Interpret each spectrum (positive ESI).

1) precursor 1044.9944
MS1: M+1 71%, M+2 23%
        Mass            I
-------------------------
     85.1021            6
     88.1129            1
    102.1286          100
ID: Best ion formula, uncertain: C67H130NO6+. Estimated probability 0.72. tR 17.8 min. Collision energy 25.
Peaks:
  85.1021: C6H13+

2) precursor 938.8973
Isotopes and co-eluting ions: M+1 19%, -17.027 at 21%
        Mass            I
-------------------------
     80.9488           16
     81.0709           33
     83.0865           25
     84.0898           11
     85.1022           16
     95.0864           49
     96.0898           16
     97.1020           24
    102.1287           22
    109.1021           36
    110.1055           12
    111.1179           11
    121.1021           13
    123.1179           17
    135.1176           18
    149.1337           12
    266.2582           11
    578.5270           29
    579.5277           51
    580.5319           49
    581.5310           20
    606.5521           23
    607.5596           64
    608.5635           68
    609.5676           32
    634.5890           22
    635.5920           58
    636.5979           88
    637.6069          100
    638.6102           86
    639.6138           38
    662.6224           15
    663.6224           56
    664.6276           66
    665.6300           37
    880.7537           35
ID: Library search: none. No confident formula. Low-mass fragments fit 149.1337 C11H17+, 135.1176 C10H15+, 123.1179 C9H15+, 121.1021 C9H13+, 111.1179 C8H15+, 109.1021 C8H13+, 102.1287 C6H16N+, 97.1020 C7H13+, 95.0864 C7H11+, 85.1022 C6H13+, 83.0865 C6H11+, 81.0709 C6H9+. tR 17.8 min. Collision energy 25.

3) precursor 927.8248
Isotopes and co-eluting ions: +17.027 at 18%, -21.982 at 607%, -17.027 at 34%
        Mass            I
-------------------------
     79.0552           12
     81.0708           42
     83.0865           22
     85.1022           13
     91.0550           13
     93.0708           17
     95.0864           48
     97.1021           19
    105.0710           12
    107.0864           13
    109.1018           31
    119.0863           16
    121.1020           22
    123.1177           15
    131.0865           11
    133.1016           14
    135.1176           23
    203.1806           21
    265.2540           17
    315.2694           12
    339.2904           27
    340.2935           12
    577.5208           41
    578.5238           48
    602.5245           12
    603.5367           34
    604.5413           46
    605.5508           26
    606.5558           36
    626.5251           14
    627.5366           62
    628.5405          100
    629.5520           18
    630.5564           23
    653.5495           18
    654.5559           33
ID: The ion is C59H108NO6+. The selected precursor is its M+1 isotope peak. tR 17.8 min. Collision energy 25.

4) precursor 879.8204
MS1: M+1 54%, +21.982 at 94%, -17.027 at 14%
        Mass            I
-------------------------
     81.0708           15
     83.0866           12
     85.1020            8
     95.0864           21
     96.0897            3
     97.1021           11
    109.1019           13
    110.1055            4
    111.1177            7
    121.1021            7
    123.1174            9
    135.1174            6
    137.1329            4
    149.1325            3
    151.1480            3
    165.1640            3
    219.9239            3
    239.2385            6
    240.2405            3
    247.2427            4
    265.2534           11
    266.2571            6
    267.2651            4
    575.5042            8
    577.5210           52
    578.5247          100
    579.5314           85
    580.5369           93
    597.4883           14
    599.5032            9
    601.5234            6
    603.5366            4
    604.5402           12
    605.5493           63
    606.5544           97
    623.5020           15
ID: The ion is C55H108NO6+. The selected precursor is its M+1 isotope peak. tR 17.8 min. Collision energy 25.

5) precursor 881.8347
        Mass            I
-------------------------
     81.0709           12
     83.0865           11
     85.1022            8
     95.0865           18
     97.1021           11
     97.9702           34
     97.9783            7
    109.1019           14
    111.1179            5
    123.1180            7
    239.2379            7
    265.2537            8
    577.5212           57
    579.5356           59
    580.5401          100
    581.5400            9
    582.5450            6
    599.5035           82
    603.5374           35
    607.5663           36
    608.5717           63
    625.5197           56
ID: The ion is C54H109N2O6+. This ion alone may not settle the call. The spectrum may be mixed. tR 17.8 min. Collision energy 25.

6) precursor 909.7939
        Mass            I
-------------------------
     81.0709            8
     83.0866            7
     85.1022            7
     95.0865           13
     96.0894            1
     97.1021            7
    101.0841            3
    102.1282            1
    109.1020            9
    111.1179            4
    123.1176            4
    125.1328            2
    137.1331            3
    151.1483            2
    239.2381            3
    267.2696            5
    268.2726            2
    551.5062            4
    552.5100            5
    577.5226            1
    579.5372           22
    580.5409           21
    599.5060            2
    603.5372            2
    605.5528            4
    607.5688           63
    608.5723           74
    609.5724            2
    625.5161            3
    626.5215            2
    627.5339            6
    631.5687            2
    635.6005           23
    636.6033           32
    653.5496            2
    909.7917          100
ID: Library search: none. No confident formula. Low-mass fragments fit 123.1176 C9H15+, 111.1179 C8H15+, 109.1020 C8H13+, 97.1021 C7H13+, 95.0865 C7H11+, 85.1022 C6H13+, 83.0866 C6H11+, 81.0709 C6H9+. The spectrum may be mixed. tR 17.8 min. Collision energy 25.

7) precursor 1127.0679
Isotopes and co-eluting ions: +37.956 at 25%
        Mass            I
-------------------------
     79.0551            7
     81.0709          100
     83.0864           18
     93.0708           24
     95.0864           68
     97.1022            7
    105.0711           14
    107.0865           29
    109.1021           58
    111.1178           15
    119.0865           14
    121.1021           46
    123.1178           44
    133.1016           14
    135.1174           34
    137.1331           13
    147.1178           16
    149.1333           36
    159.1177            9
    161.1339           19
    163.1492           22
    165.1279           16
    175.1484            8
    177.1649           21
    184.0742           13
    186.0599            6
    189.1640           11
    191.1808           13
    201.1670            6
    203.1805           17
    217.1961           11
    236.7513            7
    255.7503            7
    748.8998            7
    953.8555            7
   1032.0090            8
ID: Best ion formula, uncertain: C80H136NO+. Estimated probability 0.62. tR 17.9 min. Collision energy 25.
Candidates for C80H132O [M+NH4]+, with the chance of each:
  29% Dolichol-16, CC(C)=CCCC(C)=CCCC(C)=CCCC(C)=CCCC(C)=CCCC(C)=CCCC(C)=CCCC(C)=CCCC(C)=CCCC(C)=CCCC(C)=CCCC(C)=CCCC(C)=CCCC(C)=CCCC(C)=CCCC(C)CCO
  71% not listed
Peaks:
  79.0551: C6H7+
  81.0709: C6H9+
  83.0864: C6H11+
  93.0708: C7H9+
  95.0864: C7H11+
  97.1022: C7H13+
  105.0711: C8H9+
  107.0865: C8H11+
  109.1021: C8H13+
  111.1178: C8H15+
  119.0865: C9H11+
  121.1021: C9H13+
  123.1178: C9H15+
  133.1016: C10H13+
  135.1174: C10H15+
  137.1331: C10H17+
  147.1178: C11H15+
  149.1333: C11H17+
  159.1177: C12H15+
  161.1339: C12H17+
  163.1492: C12H19+
  165.1279: C11H17O+
  177.1649: C13H21+
  191.1808: C14H23+
  203.1805: C15H23+
  217.1961: C16H25+

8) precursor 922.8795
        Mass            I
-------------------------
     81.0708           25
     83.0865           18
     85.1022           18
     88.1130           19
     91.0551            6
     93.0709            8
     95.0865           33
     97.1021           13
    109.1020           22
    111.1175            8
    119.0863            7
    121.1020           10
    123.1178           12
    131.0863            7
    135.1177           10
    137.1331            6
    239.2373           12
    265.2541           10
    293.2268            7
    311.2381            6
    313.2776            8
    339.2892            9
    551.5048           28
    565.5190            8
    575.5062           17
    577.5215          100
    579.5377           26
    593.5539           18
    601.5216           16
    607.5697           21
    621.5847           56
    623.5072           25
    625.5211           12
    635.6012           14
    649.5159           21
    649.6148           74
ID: The ion is C58H116NO6+. This scan alone may not settle the call. Estimated probability 0.97. The spectrum may be mixed. tR 17.9 min. Collision energy 25.
Peaks:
  81.0708: C6H9+
  83.0865: C6H11+
  85.1022: C6H13+
  91.0551: C7H7+
  93.0709: C7H9+
  95.0865: C7H11+
  97.1021: C7H13+
  109.1020: C8H13+
  111.1175: C8H15+
  119.0863: C9H11+
  121.1020: C9H13+
  123.1178: C9H15+
  131.0863: C10H11+
  135.1177: C10H15+
  137.1331: C10H17+
  265.2541: C18H33O+
  313.2776: C19H37O3+
  579.5377: C37H71O4+
  593.5539: C38H73O4+
  607.5697: C39H75O4+
  621.5847: C40H77O4+
  635.6012: C41H79O4+

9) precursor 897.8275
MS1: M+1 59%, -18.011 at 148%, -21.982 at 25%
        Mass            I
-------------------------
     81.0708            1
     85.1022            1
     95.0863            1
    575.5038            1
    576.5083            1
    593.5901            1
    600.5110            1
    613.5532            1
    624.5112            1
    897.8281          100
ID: The ion is C57H110NaO5+. This ion alone may not settle the call. Estimated probability 0.96. tR 17.9 min. Collision energy 25.
Peaks:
  81.0708: C6H9+
  85.1022: C6H13+
  95.0863: C7H11+
  575.5038: C35H68NaO4+
  593.5901: C39H77O3+
  897.8281: C57H110NaO5+ (precursor)

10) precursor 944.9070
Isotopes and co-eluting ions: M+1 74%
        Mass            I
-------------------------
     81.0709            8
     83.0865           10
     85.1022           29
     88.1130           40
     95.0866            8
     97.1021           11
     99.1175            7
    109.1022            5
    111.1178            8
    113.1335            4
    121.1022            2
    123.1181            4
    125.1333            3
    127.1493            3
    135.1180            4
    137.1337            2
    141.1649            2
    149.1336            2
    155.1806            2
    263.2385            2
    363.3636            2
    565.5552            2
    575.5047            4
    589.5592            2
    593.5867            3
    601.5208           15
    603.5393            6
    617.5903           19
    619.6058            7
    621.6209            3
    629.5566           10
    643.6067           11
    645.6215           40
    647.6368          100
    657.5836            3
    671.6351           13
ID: Best ion formula, uncertain: C61H118NO5+. Estimated probability 0.87. tR 17.9 min. Collision energy 25.
Peaks:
  81.0709: C6H9+
  83.0865: C6H11+
  85.1022: C6H13+
  95.0866: C7H11+
  97.1021: C7H13+
  99.1175: C7H15+
  109.1022: C8H13+
  111.1178: C8H15+
  603.5393: C39H71O4+
  617.5903: C41H77O3+
  619.6058: C41H79O3+
  643.6067: C43H79O3+
  645.6215: C43H81O3+
  647.6368: C43H83O3+

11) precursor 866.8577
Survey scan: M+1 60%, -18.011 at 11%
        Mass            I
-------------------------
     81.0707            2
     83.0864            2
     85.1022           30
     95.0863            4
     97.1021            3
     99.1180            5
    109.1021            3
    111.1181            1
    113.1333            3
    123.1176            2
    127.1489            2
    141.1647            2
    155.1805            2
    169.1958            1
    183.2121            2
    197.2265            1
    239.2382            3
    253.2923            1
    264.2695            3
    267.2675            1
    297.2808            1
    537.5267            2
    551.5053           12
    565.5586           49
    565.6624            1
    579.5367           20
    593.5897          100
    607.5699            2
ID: Best ion formula, uncertain: C55H112NO5+. tR 17.9 min. Collision energy 25.
Peaks:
  85.1022: C6H13+
  99.1180: C7H15+
  565.5586: C37H73O3+
  593.5897: C39H77O3+

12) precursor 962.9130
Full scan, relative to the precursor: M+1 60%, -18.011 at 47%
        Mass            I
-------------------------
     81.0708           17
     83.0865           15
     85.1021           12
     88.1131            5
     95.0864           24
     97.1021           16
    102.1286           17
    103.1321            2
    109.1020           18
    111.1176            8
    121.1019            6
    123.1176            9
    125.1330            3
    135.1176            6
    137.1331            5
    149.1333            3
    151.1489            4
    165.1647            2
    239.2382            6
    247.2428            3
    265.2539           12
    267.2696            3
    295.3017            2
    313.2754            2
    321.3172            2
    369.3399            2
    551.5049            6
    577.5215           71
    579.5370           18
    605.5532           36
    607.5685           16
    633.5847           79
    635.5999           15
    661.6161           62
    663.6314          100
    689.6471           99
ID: The ion is C61H120NO6+. tR 17.9 min. Collision energy 25.

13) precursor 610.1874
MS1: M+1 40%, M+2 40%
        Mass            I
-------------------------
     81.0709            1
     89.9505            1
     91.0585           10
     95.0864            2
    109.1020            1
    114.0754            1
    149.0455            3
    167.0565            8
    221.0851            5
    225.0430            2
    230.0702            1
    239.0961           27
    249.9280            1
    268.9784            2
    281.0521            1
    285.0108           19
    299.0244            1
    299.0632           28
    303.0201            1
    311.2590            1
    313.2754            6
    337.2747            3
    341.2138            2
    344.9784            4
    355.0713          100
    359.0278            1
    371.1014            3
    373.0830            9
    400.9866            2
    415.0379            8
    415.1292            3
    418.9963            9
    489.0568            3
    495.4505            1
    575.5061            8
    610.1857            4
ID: Likely siloxane background ion. Estimated probability 0.95. tR 18.0 min. Collision energy 25.

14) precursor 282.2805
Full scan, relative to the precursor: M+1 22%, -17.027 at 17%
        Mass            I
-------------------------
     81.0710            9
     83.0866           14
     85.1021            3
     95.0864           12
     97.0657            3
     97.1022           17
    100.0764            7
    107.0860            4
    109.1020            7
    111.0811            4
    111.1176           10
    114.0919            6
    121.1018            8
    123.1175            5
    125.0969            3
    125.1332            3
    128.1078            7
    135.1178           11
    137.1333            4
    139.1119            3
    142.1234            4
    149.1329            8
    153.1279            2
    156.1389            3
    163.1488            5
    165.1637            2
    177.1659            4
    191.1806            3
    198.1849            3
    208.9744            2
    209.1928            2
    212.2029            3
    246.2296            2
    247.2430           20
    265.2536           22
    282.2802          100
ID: The ion is C18H36NO+. Estimated probability 1.00. tR 18.0 min. Collision energy 25.
Peaks:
  81.0710: C6H9+
  83.0866: C6H11+
  85.1021: C6H13+
  95.0864: C7H11+
  97.0657: C6H9O+
  97.1022: C7H13+
  100.0764: C5H10NO+
  107.0860: C8H11+
  109.1020: C8H13+
  111.0811: C7H11O+
  111.1176: C8H15+
  114.0919: C6H12NO+
  121.1018: C9H13+
  123.1175: C9H15+
  125.0969: C8H13O+
  125.1332: C9H17+
  128.1078: C7H14NO+
  135.1178: C10H15+
  137.1333: C10H17+
  142.1234: C8H16NO+
  149.1329: C11H17+
  153.1279: C10H17O+
  156.1389: C9H18NO+
  209.1928: C14H25O+
  212.2029: C13H26NO+
  282.2802: C18H36NO+ (precursor)

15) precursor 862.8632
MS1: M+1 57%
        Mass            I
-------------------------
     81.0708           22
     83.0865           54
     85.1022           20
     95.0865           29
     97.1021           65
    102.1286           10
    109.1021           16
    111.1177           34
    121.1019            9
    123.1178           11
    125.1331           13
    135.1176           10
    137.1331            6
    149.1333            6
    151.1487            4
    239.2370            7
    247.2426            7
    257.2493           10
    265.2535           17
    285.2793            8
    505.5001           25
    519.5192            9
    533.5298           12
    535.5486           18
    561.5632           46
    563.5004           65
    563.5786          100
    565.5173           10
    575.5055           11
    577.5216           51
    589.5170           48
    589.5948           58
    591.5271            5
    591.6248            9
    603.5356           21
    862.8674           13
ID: Best ion formula, uncertain: C56H112NO4+. Estimated probability 0.66. tR 18.0 min. Collision energy 25.
Candidates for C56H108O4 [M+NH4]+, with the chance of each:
  11% 38-[(Z)-octadec-9-enoyl]oxyoctatriacontanoic acid, CCCCCCCCC=CCCCCCCCC(=O)OCCCCCCCCCCCCCCCCCCCCCCCCCCCCCCCCCCCCCC(=O)O
  6% 36-icos-13-enoyloxyhexatriacontanoic acid, CCCCCCC=CCCCCCCCCCCCC(=O)OCCCCCCCCCCCCCCCCCCCCCCCCCCCCCCCCCCCC(=O)O
  5% 32-tetracos-15-enoyloxydotriacontanoic acid, CCCCCCCCC=CCCCCCCCCCCCCCC(=O)OCCCCCCCCCCCCCCCCCCCCCCCCCCCCCCCC(=O)O
  5% 34-docos-13-enoyloxytetratriacontanoic acid, CCCCCCCCC=CCCCCCCCCCCCC(=O)OCCCCCCCCCCCCCCCCCCCCCCCCCCCCCCCCCC(=O)O
  73% not listed
Peaks:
  81.0708: C6H9+
  83.0865: C6H11+
  85.1022: C6H13+
  95.0865: C7H11+
  97.1021: C7H13+
  109.1021: C8H13+
  111.1177: C8H15+
  121.1019: C9H13+
  123.1178: C9H15+
  125.1331: C9H17+
  135.1176: C10H15+
  137.1331: C10H17+
  149.1333: C11H17+
  151.1487: C11H19+
  257.2493: C16H33O2+
  505.5001: C34H65O2+
  519.5192: C35H67O2+
  535.5486: C36H71O2+
  561.5632: C38H73O2+
  589.5948: C40H77O2+
  862.8674: C56H112NO4+ (precursor)

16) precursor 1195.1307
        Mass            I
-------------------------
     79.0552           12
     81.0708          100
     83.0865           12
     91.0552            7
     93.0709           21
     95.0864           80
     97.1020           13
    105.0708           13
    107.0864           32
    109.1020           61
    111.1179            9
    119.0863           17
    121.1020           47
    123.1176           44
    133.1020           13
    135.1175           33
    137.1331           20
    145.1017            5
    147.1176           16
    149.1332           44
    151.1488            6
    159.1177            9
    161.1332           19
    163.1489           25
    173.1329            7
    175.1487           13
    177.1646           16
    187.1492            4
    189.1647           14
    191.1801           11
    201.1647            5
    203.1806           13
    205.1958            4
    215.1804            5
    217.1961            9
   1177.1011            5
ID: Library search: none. No confident formula. Low-mass fragments fit 163.1489 C12H19+, 161.1332 C12H17+, 159.1177 C12H15+, 151.1488 C11H19+, 149.1332 C11H17+, 147.1176 C11H15+, 137.1331 C10H17+, 135.1175 C10H15+, 133.1020 C10H13+, 123.1176 C9H15+, 121.1020 C9H13+, 119.0863 C9H11+, 111.1179 C8H15+, 109.1020 C8H13+, 107.0864 C8H11+, 105.0708 C8H9+, 97.1020 C7H13+, 95.0864 C7H11+, 93.0709 C7H9+, 91.0552 C7H7+, 83.0865 C6H11+, 81.0708 C6H9+, 79.0552 C6H7+. tR 18.0 min. Collision energy 25.

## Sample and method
Instrument: Thermo Q Exactive Plus Orbitrap
Sample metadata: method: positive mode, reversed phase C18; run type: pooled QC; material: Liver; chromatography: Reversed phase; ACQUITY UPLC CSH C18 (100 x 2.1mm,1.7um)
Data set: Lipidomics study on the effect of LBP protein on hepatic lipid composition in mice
